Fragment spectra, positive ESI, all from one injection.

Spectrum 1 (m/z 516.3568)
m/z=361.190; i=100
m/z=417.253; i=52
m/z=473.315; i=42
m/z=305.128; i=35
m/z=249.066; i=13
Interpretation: Ranked ion formulas (unconfirmed): C31H51NO3P+ (score 0.30, explains 96%); C32H51ClNO2+ (score 0.14, explains 96%). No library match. Observed at 11.7 min.

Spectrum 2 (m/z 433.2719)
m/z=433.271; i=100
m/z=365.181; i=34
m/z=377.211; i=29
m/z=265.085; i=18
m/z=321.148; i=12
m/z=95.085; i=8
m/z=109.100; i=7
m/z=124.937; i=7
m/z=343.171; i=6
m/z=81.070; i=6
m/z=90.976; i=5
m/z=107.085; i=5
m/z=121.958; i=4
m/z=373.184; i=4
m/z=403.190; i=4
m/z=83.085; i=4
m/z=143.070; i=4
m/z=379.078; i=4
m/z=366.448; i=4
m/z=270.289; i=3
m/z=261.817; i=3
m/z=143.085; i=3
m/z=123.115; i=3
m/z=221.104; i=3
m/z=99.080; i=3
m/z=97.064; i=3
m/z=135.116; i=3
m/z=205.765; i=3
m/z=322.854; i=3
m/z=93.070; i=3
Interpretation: By mass alone: 109.100 C8H13+, 107.085 C8H11+, 95.085 C7H11+. Formula: undetermined. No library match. Observed at 11.8 min.

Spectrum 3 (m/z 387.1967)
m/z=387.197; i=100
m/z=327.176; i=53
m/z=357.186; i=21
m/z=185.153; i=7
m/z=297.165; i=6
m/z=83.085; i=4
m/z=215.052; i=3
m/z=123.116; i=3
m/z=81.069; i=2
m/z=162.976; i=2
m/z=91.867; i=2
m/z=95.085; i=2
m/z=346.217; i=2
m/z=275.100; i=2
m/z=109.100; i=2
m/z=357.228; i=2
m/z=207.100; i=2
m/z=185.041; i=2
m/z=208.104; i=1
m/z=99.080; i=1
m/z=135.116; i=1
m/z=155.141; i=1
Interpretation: Mass differences fit CH2O to 357.186, C2H4O2 to 327.176. Ion formula probably C17H32NaO8+. Confidence 0.70. Observed at 11.6 min.

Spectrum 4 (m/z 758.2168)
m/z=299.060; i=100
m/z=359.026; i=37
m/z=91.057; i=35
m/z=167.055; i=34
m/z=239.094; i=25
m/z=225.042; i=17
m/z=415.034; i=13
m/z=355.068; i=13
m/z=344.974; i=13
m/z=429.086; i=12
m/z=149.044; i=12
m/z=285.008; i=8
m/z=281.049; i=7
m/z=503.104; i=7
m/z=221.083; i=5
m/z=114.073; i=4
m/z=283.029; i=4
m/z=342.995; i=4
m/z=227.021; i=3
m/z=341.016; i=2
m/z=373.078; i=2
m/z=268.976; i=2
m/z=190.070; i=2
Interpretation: Reads as siloxane background ion. Confidence 0.95. Observed at 11.9 min.

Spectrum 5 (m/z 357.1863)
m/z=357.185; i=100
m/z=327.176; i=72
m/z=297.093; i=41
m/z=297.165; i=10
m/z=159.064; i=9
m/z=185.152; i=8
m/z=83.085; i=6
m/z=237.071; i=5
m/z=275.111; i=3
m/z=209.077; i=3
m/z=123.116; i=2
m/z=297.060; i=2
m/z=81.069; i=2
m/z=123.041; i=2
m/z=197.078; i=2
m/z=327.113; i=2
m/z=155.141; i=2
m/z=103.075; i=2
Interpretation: Mass differences fit CH2O to 327.176, C2H4O2 to 297.165. Assigned ions: 327.176 C15H28NaO6+, 297.165 C14H26NaO5+. Ion formula probably C16H30NaO7+. Confidence 0.62. Observed at 11.8 min.

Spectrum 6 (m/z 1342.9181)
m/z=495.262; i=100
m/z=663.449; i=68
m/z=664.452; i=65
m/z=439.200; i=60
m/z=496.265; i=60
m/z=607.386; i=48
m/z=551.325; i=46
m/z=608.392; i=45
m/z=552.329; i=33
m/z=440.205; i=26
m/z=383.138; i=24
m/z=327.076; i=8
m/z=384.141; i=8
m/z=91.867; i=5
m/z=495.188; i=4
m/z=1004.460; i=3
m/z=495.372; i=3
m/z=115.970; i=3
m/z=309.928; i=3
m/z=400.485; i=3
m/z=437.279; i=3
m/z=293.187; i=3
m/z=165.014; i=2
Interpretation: Composition C84H130NO8P2+; not identified further. This ion alone may not settle the call. Much of the strong signal is not assigned to this ion. Observed at 12.1 min.

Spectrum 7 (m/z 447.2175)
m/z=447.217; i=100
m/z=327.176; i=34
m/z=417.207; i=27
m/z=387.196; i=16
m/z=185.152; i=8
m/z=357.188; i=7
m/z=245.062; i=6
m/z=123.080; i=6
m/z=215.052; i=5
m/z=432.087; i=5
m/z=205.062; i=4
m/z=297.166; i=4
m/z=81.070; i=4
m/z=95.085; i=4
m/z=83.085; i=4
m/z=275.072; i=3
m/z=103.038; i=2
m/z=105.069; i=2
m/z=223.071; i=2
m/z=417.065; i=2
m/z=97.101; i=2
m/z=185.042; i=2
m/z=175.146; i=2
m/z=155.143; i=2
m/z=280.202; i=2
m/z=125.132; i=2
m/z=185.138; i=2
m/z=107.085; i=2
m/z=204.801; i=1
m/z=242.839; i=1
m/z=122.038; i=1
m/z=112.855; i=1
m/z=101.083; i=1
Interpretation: Mass differences fit CH2O to 417.207, C2H4O2 to 387.196. By mass alone: 123.080 C8H11O+, 95.085 C7H11+, 81.070 C6H9+. Ranked ion formulas (unconfirmed): C19H36NaO10+ (score 0.18, explains 83%). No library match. Observed at 11.8 min.

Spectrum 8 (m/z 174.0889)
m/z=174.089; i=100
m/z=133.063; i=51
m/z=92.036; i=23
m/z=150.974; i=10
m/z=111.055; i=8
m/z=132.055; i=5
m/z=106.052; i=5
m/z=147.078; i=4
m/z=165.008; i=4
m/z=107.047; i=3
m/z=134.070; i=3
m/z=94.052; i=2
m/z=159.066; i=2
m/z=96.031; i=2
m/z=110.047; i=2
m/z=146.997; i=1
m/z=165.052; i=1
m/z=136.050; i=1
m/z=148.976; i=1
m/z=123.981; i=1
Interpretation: By mass alone: 134.070 C7H8N3+, 132.055 C7H6N3+. Formula: undetermined. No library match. Observed at 11.9 min.

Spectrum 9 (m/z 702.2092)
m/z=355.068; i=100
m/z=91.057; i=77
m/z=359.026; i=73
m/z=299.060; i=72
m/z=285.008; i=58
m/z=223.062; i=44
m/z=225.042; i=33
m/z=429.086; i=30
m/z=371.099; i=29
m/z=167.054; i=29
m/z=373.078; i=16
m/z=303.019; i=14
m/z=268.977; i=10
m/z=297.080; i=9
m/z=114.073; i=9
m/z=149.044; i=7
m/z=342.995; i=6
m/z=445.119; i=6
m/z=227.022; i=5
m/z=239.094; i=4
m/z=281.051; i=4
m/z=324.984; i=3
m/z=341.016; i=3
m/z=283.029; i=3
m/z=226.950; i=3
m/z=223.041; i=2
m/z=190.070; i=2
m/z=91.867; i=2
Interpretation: Reads as siloxane background ion. Confidence 0.95. Observed at 11.8 min.

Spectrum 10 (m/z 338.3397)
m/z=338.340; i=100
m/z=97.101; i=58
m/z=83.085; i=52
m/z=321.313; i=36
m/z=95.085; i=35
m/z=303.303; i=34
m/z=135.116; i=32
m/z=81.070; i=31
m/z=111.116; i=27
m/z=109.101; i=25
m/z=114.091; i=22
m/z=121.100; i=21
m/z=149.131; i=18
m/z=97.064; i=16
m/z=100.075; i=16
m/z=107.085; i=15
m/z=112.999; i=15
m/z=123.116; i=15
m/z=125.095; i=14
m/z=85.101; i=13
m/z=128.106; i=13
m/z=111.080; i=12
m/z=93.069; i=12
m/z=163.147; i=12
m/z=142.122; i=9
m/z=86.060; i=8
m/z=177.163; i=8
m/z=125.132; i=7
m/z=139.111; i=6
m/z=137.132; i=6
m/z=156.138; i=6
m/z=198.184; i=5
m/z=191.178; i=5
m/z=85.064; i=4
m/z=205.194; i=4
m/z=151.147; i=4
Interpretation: Mass differences fit NH3 to 321.313, H2O + NH3 to 303.303. Likely formula C22H43NO ([M+H]+, ion C22H44NO+). Class: Fatty Acyls. Confidence 0.98. Observed at 12.0 min.

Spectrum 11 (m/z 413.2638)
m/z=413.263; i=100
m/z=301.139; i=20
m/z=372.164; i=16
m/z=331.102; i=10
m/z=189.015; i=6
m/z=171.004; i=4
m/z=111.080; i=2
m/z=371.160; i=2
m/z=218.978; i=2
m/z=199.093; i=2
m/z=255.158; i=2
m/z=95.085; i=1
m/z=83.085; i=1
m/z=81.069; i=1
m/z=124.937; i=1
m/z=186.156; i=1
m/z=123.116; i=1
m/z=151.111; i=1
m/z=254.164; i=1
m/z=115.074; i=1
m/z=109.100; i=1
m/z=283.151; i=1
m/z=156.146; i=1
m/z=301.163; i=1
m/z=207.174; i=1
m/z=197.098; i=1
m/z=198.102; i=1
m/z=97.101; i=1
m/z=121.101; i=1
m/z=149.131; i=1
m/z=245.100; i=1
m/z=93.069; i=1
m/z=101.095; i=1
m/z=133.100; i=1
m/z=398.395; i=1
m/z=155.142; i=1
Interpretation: Fragment formulas: 301.139 C16H22NaO4+, 255.158 C14H23O4+, 199.093 C8H16NaO4+, 189.015 C8H6NaO4+, 111.080 C7H11O+, 95.085 C7H11+. Tentatively Dioctyl Phthalate, CCCCCCCCOC(=O)c1ccccc1C(=O)OCCCCCCCC or a related isomer (C24H38O4, [M+Na]+). Confidence 0.57. Observed at 11.7 min.
Ranked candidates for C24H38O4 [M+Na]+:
- Dioctyl Phthalate, CCCCCCCCOC(=O)c1ccccc1C(=O)OCCCCCCCC 57%
- Diisooctyl phthalate, CC(C)CCCCCOC(=O)c1ccccc1C(=O)OCCCCCC(C)C 8%
- something else 35%

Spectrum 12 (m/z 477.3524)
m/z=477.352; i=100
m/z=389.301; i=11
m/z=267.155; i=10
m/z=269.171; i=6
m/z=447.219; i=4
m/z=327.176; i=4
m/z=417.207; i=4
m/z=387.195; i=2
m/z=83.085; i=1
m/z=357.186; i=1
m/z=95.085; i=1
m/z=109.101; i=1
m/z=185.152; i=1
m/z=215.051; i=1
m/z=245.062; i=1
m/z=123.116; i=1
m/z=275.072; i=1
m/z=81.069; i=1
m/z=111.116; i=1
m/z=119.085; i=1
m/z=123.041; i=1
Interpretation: By mass alone: 109.101 C8H13+, 95.085 C7H11+, 83.085 C6H11+. Formula: undetermined. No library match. Observed at 11.6 min.

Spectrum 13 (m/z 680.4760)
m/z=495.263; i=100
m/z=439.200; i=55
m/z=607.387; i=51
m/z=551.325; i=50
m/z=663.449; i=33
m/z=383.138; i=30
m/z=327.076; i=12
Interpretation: Mass differences fit NH3 to 663.449. Likely Tris(2,4-di-tert-butylphenyl)phosphate, CC(C)(C)c1ccc(OP(=O)(Oc2ccc(C(C)(C)C)cc2C(C)(C)C)Oc2ccc(C(C)(C)C)cc2C(C)(C)C)c(C(C)(C)C)c1 (C42H63O4P, [M+NH4]+). Class: Organic phosphoric acids and derivatives. Confidence 0.84. Observed at 12.0 min.
Ranked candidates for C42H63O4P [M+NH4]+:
- Tris(2,4-di-tert-butylphenyl)phosphate, CC(C)(C)c1ccc(OP(=O)(Oc2ccc(C(C)(C)C)cc2C(C)(C)C)Oc2ccc(C(C)(C)C)cc2C(C)(C)C)c(C(C)(C)C)c1 84%
- something else 16%

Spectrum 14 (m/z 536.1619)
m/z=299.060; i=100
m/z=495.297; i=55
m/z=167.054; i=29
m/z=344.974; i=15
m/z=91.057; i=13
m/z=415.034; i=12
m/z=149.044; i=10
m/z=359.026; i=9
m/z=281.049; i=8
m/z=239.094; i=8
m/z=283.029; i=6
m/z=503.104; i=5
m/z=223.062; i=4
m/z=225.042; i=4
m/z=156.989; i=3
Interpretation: Reads as siloxane background ion. Confidence 0.95. Observed at 11.7 min.

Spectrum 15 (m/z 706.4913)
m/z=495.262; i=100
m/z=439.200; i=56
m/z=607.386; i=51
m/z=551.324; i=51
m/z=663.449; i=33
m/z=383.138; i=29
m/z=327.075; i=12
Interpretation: Ranked ion formulas (unconfirmed): C44H69NO4P+ (score 0.15, explains 100%). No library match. Observed at 12.0 min.

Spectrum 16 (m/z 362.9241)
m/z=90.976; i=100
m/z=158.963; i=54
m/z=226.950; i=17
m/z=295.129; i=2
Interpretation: Reads as salt cluster ion (C5H5O10Na6+). Confidence 0.94. Observed at 12.0 min.

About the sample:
Source given for the study: environmental samples
MS platform: Q Exactive
Preparation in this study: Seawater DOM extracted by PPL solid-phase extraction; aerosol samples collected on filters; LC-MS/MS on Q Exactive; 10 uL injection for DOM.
Material: sea spray aerosol
Bloom: 2
Setting: BEAST 2018 mesocosm experiment
Time: time point B
Study: Non-targted MS/MS of Seaspray Aerosols amd DOM from BEAST 2018 experiment
